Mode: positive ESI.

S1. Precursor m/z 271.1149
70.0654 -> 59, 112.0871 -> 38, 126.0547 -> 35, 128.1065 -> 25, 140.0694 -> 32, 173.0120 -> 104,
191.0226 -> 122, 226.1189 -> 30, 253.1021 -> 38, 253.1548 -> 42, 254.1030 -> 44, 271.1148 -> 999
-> By mass alone: 128.1065 C7H14NO+, 126.0547 C6H8NO2+, 112.0871 C5H10N3+, 70.0654 C4H8N+. Retention time: 0.5 min.

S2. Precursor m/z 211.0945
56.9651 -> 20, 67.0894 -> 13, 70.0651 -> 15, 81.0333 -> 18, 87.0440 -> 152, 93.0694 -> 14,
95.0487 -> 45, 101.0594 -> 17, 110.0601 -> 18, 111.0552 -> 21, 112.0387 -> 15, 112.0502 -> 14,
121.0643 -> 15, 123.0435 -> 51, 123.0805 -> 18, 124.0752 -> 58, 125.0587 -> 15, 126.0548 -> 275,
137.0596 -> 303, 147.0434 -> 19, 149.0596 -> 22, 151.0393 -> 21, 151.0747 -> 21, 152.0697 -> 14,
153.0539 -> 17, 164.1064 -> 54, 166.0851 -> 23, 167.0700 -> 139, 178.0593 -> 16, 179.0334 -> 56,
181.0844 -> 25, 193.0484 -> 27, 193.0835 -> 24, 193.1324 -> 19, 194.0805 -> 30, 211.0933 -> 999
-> By mass alone: 137.0596 C8H9O2+, 121.0643 C8H9O+, 101.0594 C5H9O2+, 95.0487 C6H7O+, 87.0440 C4H7O2+, 81.0333 C5H5O+. Retention time: 0.5 min.

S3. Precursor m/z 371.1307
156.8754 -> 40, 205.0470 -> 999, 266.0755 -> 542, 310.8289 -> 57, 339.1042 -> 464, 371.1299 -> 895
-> Losses from the precursor: CH4O to 339.1042. Tentative formulas, best first: C15H24NaO9+ (85% of fragment height). If right, neutral C15H24O9, [M+Na]+. If C15H24NaO9+: assigned ions: 339.1042 C14H20NaO8+, 205.0470 C9H10NaO4+. Retention time: 0.5 min.

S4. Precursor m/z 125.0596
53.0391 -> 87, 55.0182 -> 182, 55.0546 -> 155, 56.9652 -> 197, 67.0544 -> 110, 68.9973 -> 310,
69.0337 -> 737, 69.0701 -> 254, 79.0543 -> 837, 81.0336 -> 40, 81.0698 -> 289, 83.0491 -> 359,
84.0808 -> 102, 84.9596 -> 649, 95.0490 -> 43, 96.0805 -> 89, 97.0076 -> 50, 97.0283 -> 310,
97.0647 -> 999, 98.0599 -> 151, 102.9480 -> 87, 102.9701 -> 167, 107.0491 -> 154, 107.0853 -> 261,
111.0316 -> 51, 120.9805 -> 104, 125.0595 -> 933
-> Losses from the precursor: CO to 97.0647, C2H2O to 83.0491, CH2O2 to 79.0543, C4H8 to 68.9973. By mass alone: 107.0491 C7H7O+, 97.0647 C6H9O+, 97.0283 C5H5O2+, 83.0491 C5H7O+, 81.0698 C6H9+, 79.0543 C6H7+, 69.0701 C5H9+, 69.0337 C4H5O+, 67.0544 C5H7+, 55.0546 C4H7+, 55.0182 C3H3O+, 53.0391 C4H5+. Retention time: 0.5 min.

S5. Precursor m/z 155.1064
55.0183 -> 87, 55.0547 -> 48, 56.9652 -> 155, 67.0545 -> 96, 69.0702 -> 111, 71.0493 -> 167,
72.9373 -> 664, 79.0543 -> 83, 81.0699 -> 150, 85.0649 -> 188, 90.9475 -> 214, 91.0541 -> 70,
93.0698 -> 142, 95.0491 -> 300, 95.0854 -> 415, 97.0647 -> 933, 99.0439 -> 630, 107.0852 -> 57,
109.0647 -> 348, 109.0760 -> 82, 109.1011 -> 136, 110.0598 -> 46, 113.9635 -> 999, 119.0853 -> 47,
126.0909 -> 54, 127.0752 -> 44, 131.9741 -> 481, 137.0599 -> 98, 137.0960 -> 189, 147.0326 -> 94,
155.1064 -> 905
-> Likely formula C9H14O2 ([M+H]+, ion C9H15O2+). Retention time: 0.5 min.
Peak formulas, by exact mass: m/z 55.0183 C3H3O+ (C6H12O lost); m/z 55.0547 C4H7+ (C5H8O2 lost); m/z 67.0545 C5H7+ (C4H8O2 lost); m/z 69.0702 C5H9+ (C4H6O2 lost); m/z 71.0493 C4H7O+ (C5H8O lost); m/z 79.0543 C6H7+ (C3H8O2 lost); m/z 81.0699 C6H9+ (C3H6O2 lost); m/z 85.0649 C5H9O+ (C4H6O lost); m/z 91.0541 C7H7+ (C2H8O2 lost); m/z 93.0698 C7H9+ (C2H6O2 lost); m/z 95.0491 C6H7O+ (C3H8O lost); m/z 95.0854 C7H11+ (C2H4O2 lost); m/z 97.0647 C6H9O+ (C3H6O lost); m/z 99.0439 C5H7O2+ (C4H8 lost); m/z 107.0852 C8H11+ (CH4O2 lost); m/z 109.0647 C7H9O+ (C2H6O lost); m/z 109.1011 C8H13+ (CH2O2 lost); m/z 119.0853 C9H11+ (2 H2O lost); m/z 127.0752 C7H11O2+ (C2H4 lost); m/z 137.0960 C9H13O+ (H2O lost); m/z 155.1064 precursor

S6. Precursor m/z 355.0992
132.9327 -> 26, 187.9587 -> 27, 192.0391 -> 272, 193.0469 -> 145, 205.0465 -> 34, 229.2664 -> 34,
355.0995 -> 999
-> [M+Na]+ of C14H20O9; a weak lead is Leonuriside A, COc1cc(O)cc(OC)c1OC1OC(CO)C(O)C(O)C1O or something close to it. Retention time: 0.6 min.
Candidates for C14H20O9 [M+Na]+, with the chance of each: Leonuriside A, COc1cc(O)cc(OC)c1OC1OC(CO)C(O)C(O)C1O 0.32; Koaburaside, COc1cc(OC2OC(CO)C(O)C(O)C2O)cc(OC)c1O 0.16; something else 0.52
Peak formulas, by exact mass: m/z 192.0391 C8H9NaO4+•; m/z 193.0469 C8H10NaO4+ (C6H10O5 lost); m/z 205.0465 C9H10NaO4+ (C5H10O5 lost); m/z 355.0995 precursor

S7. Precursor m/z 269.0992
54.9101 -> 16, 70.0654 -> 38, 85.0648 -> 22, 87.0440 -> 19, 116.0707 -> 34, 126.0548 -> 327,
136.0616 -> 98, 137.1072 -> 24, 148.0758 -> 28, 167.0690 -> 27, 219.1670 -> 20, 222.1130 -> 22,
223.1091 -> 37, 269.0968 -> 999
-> By mass alone: 137.1072 C8H13N2+, 136.0616 C5H6N5+, 126.0548 C6H8NO2+, 116.0707 C5H10NO2+, 87.0440 C4H7O2+, 85.0648 C5H9O+, 70.0654 C4H8N+. Tentative formulas, best first: C9H13N6O4+ (71% of fragment height). Retention time: 0.6 min.

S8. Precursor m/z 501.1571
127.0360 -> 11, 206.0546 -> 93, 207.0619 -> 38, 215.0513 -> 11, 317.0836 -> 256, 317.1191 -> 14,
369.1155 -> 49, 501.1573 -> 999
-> [M+Na]+ of C20H30O13; a weak lead is COc1cc(OC)c(OC2OC(COC3OCC(O)(CO)C3O)C(O)C(O)C2O)c(OC)c1 or something close to it. Class: Organooxygen compounds. Retention time: 0.6 min.
Peak formulas, by exact mass: m/z 127.0360 C4H8NaO3+; m/z 206.0546 C9H11NaO4+•; m/z 207.0619 C9H12NaO4+; m/z 317.0836 C11H18NaO9+ (C9H12O4 lost); m/z 369.1155 C15H22NaO9+ (C5H8O4 lost); m/z 501.1573 precursor

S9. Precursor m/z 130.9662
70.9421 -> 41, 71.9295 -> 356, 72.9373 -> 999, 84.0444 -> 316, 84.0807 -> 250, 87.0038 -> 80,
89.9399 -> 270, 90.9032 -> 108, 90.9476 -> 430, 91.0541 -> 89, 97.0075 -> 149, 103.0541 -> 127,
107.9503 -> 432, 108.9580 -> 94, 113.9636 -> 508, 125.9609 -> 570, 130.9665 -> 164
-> Reads as inorganic or metal-containing ion. Retention time: 0.6 min.

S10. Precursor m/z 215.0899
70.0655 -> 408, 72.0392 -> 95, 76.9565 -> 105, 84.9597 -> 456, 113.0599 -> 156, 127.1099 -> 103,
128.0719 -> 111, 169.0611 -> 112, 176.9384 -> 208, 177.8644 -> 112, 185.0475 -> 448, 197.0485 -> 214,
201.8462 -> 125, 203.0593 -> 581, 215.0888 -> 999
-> By mass alone: 169.0611 C7H9N2O3+, 113.0599 C6H9O2+, 70.0655 C4H8N+. Retention time: 0.6 min.

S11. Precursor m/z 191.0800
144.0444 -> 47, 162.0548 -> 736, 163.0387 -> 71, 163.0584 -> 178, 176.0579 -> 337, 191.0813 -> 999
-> Likely formula C10H10N2O2 ([M+H]+, ion C10H11N2O2+). Retention time: 0.6 min.
Peak formulas, by exact mass: m/z 144.0444 C9H6NO+ (CH5NO lost); m/z 162.0548 C9H8NO2+ (CH3N lost); m/z 176.0579 C9H8N2O2+•; m/z 191.0813 precursor

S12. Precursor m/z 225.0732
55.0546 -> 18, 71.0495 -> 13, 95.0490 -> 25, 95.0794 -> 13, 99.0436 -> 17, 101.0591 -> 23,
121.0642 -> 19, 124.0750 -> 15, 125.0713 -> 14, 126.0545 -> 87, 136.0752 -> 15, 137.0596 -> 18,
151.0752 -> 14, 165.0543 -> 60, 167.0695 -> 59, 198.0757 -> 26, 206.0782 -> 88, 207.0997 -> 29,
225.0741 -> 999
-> Ion formula probably C9H14NaO5+. Another ion of the same compound would help confirm this. Retention time: 0.6 min.

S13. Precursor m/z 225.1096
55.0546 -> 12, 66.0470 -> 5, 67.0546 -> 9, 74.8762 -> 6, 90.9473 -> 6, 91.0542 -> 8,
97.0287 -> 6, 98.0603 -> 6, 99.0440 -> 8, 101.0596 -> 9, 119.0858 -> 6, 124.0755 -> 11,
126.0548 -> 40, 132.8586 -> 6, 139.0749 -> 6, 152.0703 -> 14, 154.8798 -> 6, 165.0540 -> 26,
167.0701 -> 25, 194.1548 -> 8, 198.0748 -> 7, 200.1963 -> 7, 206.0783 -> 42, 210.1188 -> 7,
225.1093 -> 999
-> By mass alone: 152.0703 C8H10NO2+, 101.0596 C5H9O2+, 99.0440 C5H7O2+, 67.0546 C5H7+, 55.0546 C4H7+. Retention time: 0.6 min.

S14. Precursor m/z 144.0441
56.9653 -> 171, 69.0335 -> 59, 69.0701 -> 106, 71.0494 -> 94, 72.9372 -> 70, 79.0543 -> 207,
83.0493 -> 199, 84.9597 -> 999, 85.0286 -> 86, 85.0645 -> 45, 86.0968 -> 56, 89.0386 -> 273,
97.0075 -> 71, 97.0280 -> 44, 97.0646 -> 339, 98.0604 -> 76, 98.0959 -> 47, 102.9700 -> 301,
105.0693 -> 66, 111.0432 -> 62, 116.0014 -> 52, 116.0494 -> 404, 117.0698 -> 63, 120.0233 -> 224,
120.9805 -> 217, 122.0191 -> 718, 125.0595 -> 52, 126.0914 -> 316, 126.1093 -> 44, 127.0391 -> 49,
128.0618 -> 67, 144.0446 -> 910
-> Ion formula probably C9H6NO+. Some main peaks are unassigned, so the spectrum may be mixed. Retention time: 0.7 min.

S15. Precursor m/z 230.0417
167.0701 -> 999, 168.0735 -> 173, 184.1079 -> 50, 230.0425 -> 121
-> The ion is C10H9NNaO4+. Another ion of the same compound would help confirm this. Some main peaks are unassigned, so the spectrum may be mixed. Retention time: 0.7 min.

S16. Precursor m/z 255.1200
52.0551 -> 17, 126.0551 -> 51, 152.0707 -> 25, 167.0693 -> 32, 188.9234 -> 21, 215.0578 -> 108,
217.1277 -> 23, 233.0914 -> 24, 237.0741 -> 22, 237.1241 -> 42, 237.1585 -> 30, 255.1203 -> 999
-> Unknown. Retention time: 0.7 min.

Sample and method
Sample origin: Homo sapiens
MS platform: Q Exactive
Time: visit 1
Treatment: sleep restriction/sleep loss
Method: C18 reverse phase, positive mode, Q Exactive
Material: stool
Extract: ethanol-water (9:1)
Project: ONR Primary - Stool
Keywords: metabolomics, GNPS, Humans, Sleep
